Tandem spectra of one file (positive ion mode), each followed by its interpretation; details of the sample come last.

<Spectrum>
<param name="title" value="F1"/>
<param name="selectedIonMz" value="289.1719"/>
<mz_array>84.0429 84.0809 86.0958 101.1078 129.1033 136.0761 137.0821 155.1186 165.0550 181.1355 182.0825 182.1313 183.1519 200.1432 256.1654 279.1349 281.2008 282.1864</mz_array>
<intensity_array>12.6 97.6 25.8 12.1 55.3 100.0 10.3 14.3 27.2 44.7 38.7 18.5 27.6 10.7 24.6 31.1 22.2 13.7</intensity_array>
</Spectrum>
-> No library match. No formula scored well. By mass alone: 155.1186 C8H15N2O+, 129.1033 C6H13N2O+, 101.1078 C5H13N2+, 86.0958 C5H12N+, 84.0809 C5H10N+. Commonly read as 86.0958 (leucine or isoleucine immonium), 84.0809 (lysine or pipecolate immonium), though other structures fit. Observed at 74 s.

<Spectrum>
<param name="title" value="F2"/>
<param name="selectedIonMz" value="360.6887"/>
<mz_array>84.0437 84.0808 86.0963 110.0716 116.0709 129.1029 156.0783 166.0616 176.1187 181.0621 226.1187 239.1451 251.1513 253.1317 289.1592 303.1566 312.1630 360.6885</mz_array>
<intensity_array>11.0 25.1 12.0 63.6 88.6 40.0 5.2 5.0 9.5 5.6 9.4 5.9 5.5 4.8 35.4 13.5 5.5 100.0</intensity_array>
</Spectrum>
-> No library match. No formula scored well. By mass alone: 129.1029 C6H13N2O+, 116.0709 C5H10NO2+, 86.0963 C5H12N+, 84.0808 C5H10N+. Commonly read as 84.0808 (lysine or pipecolate immonium), though other structures fit. Observed at 74 s.

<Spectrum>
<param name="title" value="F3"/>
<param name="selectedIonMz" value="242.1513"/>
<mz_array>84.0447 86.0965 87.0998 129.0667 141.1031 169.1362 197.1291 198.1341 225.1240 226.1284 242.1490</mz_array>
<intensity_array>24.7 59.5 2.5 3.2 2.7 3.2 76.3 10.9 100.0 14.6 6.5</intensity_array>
<ion>"C4H6NO+ loss of C7H14N2O2" "C5H12N+ loss of C6H8N2O3" "" "" "" "" "C10H17N2O2+ loss of CH3NO" "" "C11H17N2O3+ loss of NH3" "" "C11H20N3O3+ precursor"</ion>
</Spectrum>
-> [M+H]+ of C11H19N3O3; a weak lead is CC(C)CC1NC(=O)C(CCC(N)=O)NC1=O or something close to it. Class: Carboxylic acids and derivatives. Observed at 75 s.
Candidates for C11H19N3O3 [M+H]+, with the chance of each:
0.63 CC(C)CC1NC(=O)C(CCC(N)=O)NC1=O
0.03 3-(5-butan-2-yl-3,6-dioxopiperazin-2-yl)propanamide, CCC(C)C1NC(=O)C(CCC(N)=O)NC1=O (in silico)
0.34 none of these

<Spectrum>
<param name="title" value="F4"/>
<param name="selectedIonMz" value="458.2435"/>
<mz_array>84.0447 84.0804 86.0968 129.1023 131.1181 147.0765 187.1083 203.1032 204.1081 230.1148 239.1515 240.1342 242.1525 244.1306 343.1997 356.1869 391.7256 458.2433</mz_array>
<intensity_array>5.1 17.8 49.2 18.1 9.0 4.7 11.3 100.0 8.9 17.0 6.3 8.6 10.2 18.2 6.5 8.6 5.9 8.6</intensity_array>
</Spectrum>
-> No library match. No formula scored well. By mass alone: 86.0968 C5H12N+, 84.0804 C5H10N+, 84.0447 C4H6NO+. Commonly read as 86.0968 (leucine or isoleucine immonium), 84.0804 (lysine or pipecolate immonium), though other structures fit. Observed at 75 s.

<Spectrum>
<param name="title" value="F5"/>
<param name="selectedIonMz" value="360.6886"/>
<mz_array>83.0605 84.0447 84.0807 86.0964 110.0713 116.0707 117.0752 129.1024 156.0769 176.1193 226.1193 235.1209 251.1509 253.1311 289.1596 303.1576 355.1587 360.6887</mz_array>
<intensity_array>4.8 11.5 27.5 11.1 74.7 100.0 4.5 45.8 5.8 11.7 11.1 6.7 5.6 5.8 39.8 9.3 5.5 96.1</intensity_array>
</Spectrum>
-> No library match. No formula scored well. By mass alone: 116.0707 C5H10NO2+, 86.0964 C5H12N+, 84.0807 C5H10N+, 84.0447 C4H6NO+. Commonly read as 84.0807 (lysine or pipecolate immonium), though other structures fit. Observed at 75 s.

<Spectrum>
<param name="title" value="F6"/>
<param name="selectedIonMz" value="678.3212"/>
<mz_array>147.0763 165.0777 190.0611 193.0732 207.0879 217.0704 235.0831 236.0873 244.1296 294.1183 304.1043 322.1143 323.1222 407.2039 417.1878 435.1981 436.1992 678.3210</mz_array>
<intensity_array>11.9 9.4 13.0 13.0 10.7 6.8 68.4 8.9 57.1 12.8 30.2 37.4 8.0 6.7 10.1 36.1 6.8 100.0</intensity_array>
<ion>"C5H11N2O3+" "C7H9N4O+" "C9H8N3O2+" "C8H9N4O2+" "" "C9H13O6+" "" "" "" "" "" "" "" "" "" "" "" "C29H44N9O10+ precursor"</ion>
</Spectrum>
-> Ion formula probably C29H44N9O10+. Observed at 76 s.

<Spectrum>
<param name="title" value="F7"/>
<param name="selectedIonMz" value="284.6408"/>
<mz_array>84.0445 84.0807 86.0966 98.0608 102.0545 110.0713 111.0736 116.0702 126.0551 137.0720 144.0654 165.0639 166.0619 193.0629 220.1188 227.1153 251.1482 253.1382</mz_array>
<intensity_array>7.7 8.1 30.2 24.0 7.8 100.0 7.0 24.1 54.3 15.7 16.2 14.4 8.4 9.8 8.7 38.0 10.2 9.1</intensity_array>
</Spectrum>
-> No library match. No formula scored well. By mass alone: 84.0807 C5H10N+, 84.0445 C4H6NO+. Observed at 77 s.

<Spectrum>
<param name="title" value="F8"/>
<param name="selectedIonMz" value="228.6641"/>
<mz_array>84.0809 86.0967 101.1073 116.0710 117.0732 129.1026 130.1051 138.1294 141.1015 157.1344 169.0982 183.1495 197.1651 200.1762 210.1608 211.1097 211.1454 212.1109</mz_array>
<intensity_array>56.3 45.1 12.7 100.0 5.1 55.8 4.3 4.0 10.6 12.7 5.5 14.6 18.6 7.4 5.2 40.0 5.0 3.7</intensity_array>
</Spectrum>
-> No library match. No formula scored well. Observed at 78 s.

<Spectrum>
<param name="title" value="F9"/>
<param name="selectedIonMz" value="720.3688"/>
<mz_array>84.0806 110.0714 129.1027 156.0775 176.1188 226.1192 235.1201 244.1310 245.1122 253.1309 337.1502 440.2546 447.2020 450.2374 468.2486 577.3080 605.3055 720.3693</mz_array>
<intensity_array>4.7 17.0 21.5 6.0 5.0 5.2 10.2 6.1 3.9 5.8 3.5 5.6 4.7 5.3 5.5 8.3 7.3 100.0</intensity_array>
<ion>"C5H10N+" "C5H8N3+" "C6H13N2O+" "C6H10N3O2+" "C10H14N3+" "C10H16N3O3+" "C11H15N4O2+" "" "" "C11H17N4O3+" "" "" "" "" "" "C26H41N8O7+ loss of C6H9NO3" "" "C32H50N9O10+ precursor"</ion>
</Spectrum>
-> Ion formula probably C32H50N9O10+. Observed at 78 s.

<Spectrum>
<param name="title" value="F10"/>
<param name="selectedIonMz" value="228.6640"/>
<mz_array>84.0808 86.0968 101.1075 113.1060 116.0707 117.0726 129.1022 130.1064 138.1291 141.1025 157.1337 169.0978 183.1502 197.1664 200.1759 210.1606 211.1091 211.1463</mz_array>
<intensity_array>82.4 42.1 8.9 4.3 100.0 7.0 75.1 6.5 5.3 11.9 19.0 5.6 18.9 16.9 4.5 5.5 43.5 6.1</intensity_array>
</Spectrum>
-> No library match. No formula scored well. Observed at 79 s.

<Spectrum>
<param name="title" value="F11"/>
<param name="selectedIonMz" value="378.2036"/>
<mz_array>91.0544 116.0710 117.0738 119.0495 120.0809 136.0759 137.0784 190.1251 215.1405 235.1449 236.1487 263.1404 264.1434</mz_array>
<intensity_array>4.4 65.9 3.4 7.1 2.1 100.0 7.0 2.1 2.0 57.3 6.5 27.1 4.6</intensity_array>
<ion>"C7H7+" "C5H10NO2+" "" "C8H7O+" "" "C8H10NO+" "" "" "" "C13H19N2O2+ loss of C6H9NO3" "" "C14H19N2O3+ loss of C5H9NO2" ""</ion>
</Spectrum>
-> Likely Tyr-Val-Pro, CC(C)C(NC(=O)C(N)Cc1ccc(O)cc1)C(=O)N1CCCC1C(=O)O or a close isomer (C19H27N3O5, [M+H]+). Class: Carboxylic acids and derivatives. Observed at 82 s.
Candidates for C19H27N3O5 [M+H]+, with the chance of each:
0.78 Tyr-Val-Pro, CC(C)C(NC(=O)C(N)Cc1ccc(O)cc1)C(=O)N1CCCC1C(=O)O
0.22 none of these

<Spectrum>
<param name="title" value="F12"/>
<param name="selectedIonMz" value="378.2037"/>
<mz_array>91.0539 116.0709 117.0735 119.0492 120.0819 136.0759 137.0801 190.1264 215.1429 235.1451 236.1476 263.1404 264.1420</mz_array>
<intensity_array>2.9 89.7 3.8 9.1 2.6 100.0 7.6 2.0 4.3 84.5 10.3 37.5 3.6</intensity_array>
<ion>"" "C5H10NO2+" "" "C8H7O+" "" "C8H10NO+" "" "" "C15H19O+ loss of C4H9N3O4" "C13H19N2O2+ loss of C6H9NO3" "" "C14H19N2O3+ loss of C5H9NO2" ""</ion>
</Spectrum>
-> Likely Tyr-Val-Pro, CC(C)C(NC(=O)C(N)Cc1ccc(O)cc1)C(=O)N1CCCC1C(=O)O or a close isomer (C19H27N3O5, [M+H]+). Class: Carboxylic acids and derivatives. Observed at 82 s.
Candidates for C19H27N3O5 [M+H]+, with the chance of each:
0.70 Tyr-Val-Pro, CC(C)C(NC(=O)C(N)Cc1ccc(O)cc1)C(=O)N1CCCC1C(=O)O
0.12 Val-Tyr-Pro, CC(C)C(N)C(=O)NC(Cc1ccc(O)cc1)C(=O)N1CCCC1C(=O)O
0.18 none of these

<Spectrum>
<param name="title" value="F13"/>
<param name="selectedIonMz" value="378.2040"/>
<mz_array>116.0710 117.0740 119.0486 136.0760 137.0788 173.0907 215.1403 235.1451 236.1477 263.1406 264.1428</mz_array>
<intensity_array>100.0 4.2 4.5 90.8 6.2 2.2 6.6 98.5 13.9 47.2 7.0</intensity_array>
<ion>"C5H10NO2+" "" "C8H7O+" "C8H10NO+" "" "" "C10H19N2O3+ loss of C9H9NO2" "C13H19N2O2+ loss of C6H9NO3" "" "C14H19N2O3+ loss of C5H9NO2" ""</ion>
</Spectrum>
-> [M+H]+ of C19H27N3O5; a weak lead is Tyr-Val-Pro, CC(C)C(NC(=O)C(N)Cc1ccc(O)cc1)C(=O)N1CCCC1C(=O)O or something close to it. Observed at 83 s.
Candidates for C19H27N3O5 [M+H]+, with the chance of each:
0.27 Val-Tyr-Pro, CC(C)C(N)C(=O)NC(Cc1ccc(O)cc1)C(=O)N1CCCC1C(=O)O
0.20 Tyr-Val-Pro, CC(C)C(NC(=O)C(N)Cc1ccc(O)cc1)C(=O)N1CCCC1C(=O)O
0.53 none of these

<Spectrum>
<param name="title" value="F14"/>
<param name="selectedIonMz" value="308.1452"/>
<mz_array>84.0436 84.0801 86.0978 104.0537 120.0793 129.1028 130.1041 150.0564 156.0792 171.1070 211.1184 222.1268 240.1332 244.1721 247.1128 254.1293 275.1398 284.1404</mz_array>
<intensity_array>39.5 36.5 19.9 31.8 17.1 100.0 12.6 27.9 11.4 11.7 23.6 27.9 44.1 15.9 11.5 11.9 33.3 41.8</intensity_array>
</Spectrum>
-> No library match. No formula scored well. By mass alone: 84.0801 C5H10N+. Commonly read as 84.0801 (lysine or pipecolate immonium), though other structures fit. Observed at 84 s.

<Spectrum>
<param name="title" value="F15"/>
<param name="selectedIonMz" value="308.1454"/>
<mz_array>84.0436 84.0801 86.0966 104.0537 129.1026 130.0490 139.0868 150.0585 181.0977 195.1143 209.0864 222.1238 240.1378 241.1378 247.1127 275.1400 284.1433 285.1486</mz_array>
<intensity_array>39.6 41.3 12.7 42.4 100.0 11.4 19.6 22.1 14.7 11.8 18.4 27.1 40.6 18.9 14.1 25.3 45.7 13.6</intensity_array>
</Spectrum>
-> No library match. No formula scored well. By mass alone: 86.0966 C5H12N+, 84.0801 C5H10N+. Commonly read as 84.0801 (lysine or pipecolate immonium), though other structures fit. Observed at 84 s.

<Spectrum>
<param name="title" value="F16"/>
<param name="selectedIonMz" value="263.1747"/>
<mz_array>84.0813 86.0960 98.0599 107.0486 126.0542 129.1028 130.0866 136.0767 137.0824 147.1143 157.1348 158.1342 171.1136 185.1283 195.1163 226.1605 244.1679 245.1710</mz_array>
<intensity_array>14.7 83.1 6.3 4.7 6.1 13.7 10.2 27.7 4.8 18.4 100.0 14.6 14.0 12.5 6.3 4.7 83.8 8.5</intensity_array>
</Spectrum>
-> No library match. No formula scored well. Mass differences fit C6H6 to 185.1283. By mass alone: 157.1348 C8H17N2O+, 136.0767 C8H10NO+, 129.1028 C6H13N2O+, 86.0960 C5H12N+, 84.0813 C5H10N+. Commonly read as 136.0767 (tyrosine immonium), 86.0960 (leucine or isoleucine immonium), though other structures fit. Observed at 86 s.

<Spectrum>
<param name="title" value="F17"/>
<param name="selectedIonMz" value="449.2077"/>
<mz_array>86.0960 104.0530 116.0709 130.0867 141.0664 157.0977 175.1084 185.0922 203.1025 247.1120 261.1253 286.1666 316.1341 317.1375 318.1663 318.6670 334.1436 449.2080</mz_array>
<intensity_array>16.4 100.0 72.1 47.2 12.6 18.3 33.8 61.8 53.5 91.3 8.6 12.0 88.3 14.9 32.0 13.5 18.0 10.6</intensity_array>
<ion>"C5H12N+" "C4H10NS+" "C5H10NO2+" "C6H12NO2+" "C6H9N2O2+" "C7H13N2O2+" "C7H15N2O3+" "C8H13N2O3+" "C8H15N2O4+" "C10H19N2O3S+" "" "C14H24NO5+ loss of C4H9N3O2S" "C13H22N3O4S+ loss of C5H11NO3" "" "C13H24N3O6+ loss of C5H9NOS" "" "C13H24N3O5S+ loss of C5H9NO2" "C18H33N4O7S+ precursor"</ion>
</Spectrum>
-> Likely CSCCC(NC(=O)C(NC(=O)C(N)C(C)O)C(C)O)C(=O)N1CCCC1C(=O)O or a close isomer (C18H32N4O7S, [M+H]+). Observed at 87 s.
Candidates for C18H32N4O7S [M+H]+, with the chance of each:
0.77 CSCCC(NC(=O)C(NC(=O)C(N)C(C)O)C(C)O)C(=O)N1CCCC1C(=O)O
0.23 none of these

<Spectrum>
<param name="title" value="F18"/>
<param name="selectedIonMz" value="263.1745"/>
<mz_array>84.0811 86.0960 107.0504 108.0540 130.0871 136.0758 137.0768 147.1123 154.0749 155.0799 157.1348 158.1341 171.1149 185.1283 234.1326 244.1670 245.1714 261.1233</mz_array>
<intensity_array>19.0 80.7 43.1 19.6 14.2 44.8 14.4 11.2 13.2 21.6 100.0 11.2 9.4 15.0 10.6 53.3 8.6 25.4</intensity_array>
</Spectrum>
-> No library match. No formula scored well. By mass alone: 157.1348 C8H17N2O+, 130.0871 C6H12NO2+, 86.0960 C5H12N+, 84.0811 C5H10N+. Commonly read as 86.0960 (leucine or isoleucine immonium), 84.0811 (lysine or pipecolate immonium), though other structures fit. Observed at 87 s.

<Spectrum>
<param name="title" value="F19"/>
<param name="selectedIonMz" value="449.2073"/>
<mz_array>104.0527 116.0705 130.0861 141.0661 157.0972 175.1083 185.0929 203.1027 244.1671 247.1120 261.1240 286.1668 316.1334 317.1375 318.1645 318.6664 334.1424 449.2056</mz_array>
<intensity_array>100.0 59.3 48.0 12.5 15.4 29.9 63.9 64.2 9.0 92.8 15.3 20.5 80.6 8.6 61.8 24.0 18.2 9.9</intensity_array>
<ion>"C4H10NS+" "C5H10NO2+" "C6H12NO2+" "C6H9N2O2+" "C7H13N2O2+" "C7H15N2O3+" "C8H13N2O3+" "C8H15N2O4+" "C11H22N3O3+" "C10H19N2O3S+" "" "C14H24NO5+ loss of C4H9N3O2S" "C13H22N3O4S+ loss of C5H11NO3" "" "" "" "" "C18H33N4O7S+ precursor"</ion>
</Spectrum>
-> Likely CSCCC(NC(=O)C(NC(=O)C(N)C(C)O)C(C)O)C(=O)N1CCCC1C(=O)O or a close isomer (C18H32N4O7S, [M+H]+). Observed at 88 s.
Candidates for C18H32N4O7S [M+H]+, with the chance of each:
0.77 CSCCC(NC(=O)C(NC(=O)C(N)C(C)O)C(C)O)C(=O)N1CCCC1C(=O)O
0.23 none of these

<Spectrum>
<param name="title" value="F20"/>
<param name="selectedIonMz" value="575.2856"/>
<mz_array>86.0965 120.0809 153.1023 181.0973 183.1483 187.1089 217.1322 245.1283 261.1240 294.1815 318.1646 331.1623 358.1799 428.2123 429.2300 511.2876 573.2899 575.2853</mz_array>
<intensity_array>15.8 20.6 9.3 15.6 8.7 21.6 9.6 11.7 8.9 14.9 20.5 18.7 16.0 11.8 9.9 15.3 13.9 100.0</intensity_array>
<ion>"C5H12N+" "C8H10N+" "C8H13N2O+" "C9H13N2O2+" "" "C8H15N2O3+" "" "C14H17N2O2+" "C14H17N2O3+" "C15H24N3O3+" "" "C13H23N4O6+" "C24H24NO2+" "C18H30N5O7+ loss of C9H9NO" "" "" "" "C27H39N6O8+ precursor"</ion>
</Spectrum>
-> [M+H]+ of C27H38N6O8; a weak lead is NC(=O)CCC(NC(=O)C1CCCN1C(=O)C1CCCN1C(=O)C(N)Cc1ccccc1)C(=O)NC(CO)C(=O)O or something close to it. Class: Polypeptides. A better scan would help confirm this. Observed at 88 s.
Candidates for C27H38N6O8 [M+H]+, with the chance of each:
0.69 NC(=O)CCC(NC(=O)C1CCCN1C(=O)C1CCCN1C(=O)C(N)Cc1ccccc1)C(=O)NC(CO)C(=O)O
0.31 none of these

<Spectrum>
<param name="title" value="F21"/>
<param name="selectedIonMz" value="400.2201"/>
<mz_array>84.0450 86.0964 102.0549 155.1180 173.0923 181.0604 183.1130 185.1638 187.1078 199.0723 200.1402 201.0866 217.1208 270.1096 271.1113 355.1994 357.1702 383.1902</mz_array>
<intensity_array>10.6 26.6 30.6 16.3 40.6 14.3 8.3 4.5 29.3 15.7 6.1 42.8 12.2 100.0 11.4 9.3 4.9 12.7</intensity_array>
<ion>"C4H6NO+" "C5H12N+" "C4H8NO2+" "C8H15N2O+" "C7H13N2O3+" "C8H9N2O3+" "C9H15N2O2+" "" "C8H15N2O3+" "C8H11N2O4+" "C9H18N3O2+" "C8H13N2O4+ loss of C9H17N3O2" "C12H15N3O+•" "C11H16N3O5+ loss of C6H14N2O" "" "C16H27N4O5+ loss of CH3NO" "" ""</ion>
</Spectrum>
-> Ion C17H30N5O6+, likely [M+H]+ of C17H29N5O6; structure open. Observed at 91 s.

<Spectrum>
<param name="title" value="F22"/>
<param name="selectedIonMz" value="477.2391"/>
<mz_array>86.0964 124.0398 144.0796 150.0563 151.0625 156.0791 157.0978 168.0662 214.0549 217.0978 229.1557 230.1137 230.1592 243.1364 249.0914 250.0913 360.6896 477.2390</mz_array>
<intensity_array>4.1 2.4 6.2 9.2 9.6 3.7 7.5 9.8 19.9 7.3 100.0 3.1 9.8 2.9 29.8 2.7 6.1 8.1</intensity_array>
<ion>"C5H12N+" "" "" "C8H8NO2+" "C6H7N4O+" "" "C7H13N2O2+" "C8H10NO3+" "" "C12H13N2O2+" "C11H21N2O3+" "" "" "" "" "" "" "C20H37N4O7S+ precursor"</ion>
</Spectrum>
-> Ion C20H37N4O7S+, likely [M+H]+ of C20H36N4O7S; structure open. Observed at 91 s.
Candidates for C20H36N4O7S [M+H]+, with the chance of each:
0.08 CCC(C)C(NC(=O)C1CCCN1C(=O)C(CCS(C)=O)NC(=O)C(N)C(C)O)C(=O)O (in silico)
0.03 CC(C)CC(NC(=O)C1CCCN1C(=O)C(CCS(C)=O)NC(=O)C(N)C(C)O)C(=O)O (in silico)
0.89 none of these

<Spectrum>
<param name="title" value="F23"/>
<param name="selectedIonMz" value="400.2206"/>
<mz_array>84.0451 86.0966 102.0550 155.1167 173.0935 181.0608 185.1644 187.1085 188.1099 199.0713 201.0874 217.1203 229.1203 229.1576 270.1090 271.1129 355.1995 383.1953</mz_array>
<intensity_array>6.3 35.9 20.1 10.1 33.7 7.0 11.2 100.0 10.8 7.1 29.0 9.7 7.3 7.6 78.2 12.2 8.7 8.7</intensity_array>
<ion>"C4H6NO+" "C5H12N+" "C4H8NO2+" "" "C7H13N2O3+" "C8H9N2O3+" "C10H21N2O+" "C8H15N2O3+" "" "C8H11N2O4+" "C8H13N2O4+ loss of C9H17N3O2" "" "C10H17N2O4+ loss of C7H13N3O2" "" "C11H16N3O5+ loss of C6H14N2O" "" "C16H27N4O5+ loss of CH3NO" "C17H27N4O6+ loss of NH3"</ion>
</Spectrum>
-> Ion C17H30N5O6+, likely [M+H]+ of C17H29N5O6; structure open. Observed at 92 s.

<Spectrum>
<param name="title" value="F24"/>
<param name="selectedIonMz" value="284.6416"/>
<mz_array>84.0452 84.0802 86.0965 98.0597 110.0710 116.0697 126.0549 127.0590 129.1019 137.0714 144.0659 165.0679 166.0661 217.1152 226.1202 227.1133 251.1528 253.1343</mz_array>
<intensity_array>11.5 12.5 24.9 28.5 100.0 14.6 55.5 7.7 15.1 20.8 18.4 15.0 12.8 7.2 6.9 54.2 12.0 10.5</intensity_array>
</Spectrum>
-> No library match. No formula scored well. By mass alone: 84.0802 C5H10N+, 84.0452 C4H6NO+. Observed at 92 s.

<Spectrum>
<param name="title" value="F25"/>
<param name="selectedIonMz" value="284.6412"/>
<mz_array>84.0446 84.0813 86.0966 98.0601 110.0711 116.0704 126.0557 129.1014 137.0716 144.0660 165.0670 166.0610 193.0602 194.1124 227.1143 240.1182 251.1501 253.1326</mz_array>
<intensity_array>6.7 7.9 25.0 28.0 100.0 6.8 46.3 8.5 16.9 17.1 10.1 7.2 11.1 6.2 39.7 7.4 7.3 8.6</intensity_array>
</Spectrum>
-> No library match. No formula scored well. By mass alone: 84.0813 C5H10N+, 84.0446 C4H6NO+. Observed at 93 s.

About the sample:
Source: Escherichia coli
Acquired on: maXis 4G
Preparation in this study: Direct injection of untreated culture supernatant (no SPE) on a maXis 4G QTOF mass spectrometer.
Run details: setting: American Gut bloom isolates; extract: untreated, no SPE; material: culture supernatant; method: direct injection, maXis 4G
Data set: AMG Bloom Attack untreated supernatant
